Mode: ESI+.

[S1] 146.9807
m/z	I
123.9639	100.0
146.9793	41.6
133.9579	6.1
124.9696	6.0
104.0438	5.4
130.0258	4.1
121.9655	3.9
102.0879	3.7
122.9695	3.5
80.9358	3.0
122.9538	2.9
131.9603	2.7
Likely inorganic or metal-containing ion. It comes off at 9.8 min.

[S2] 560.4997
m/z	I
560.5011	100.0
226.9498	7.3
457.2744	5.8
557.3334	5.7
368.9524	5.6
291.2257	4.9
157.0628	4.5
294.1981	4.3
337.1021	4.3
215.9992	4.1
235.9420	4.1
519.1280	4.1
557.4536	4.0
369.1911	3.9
Best ion formula, uncertain: C36H66NO3+. This scan alone may not settle the call. It comes off at 9.7 min.

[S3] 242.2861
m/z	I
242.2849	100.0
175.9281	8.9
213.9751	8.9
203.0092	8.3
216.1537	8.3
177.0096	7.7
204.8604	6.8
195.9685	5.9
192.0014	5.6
Best ion formula, uncertain: C16H36N+. This scan alone may not settle the call. It comes off at 9.8 min.

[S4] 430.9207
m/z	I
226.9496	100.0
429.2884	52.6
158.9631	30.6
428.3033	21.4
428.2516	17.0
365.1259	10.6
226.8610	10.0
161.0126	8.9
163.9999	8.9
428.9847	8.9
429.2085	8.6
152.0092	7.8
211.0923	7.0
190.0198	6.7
Likely inorganic or metal-containing ion. This scan alone may not settle the call. It comes off at 9.6 min.

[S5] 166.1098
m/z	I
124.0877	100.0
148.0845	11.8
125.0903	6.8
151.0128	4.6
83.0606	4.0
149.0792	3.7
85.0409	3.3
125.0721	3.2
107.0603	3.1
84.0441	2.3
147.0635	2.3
No confident match or formula. It comes off at 9.6 min.

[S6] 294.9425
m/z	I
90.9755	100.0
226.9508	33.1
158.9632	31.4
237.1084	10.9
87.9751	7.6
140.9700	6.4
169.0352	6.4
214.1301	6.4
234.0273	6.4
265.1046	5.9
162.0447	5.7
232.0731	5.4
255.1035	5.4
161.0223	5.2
Likely inorganic or metal-containing ion. It comes off at 9.6 min.

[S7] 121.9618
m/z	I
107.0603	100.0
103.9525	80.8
Likely inorganic or metal-containing ion. This scan alone may not settle the call. It comes off at 9.9 min.

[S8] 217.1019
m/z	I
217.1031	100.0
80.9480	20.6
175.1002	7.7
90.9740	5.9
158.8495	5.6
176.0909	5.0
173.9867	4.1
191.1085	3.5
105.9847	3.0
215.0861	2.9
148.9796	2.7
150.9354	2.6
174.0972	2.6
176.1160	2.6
Likely inorganic or metal-containing ion. This scan alone may not settle the call. It comes off at 9.6 min.

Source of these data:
Organism or sample type: Homo sapiens
Mass spectrometer: impact
Extract: ethanol-water (9:1)
Clinical group: healthy
Time: day 12
Method: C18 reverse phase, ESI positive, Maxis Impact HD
Material: feces
Title: Malawi Legume Study
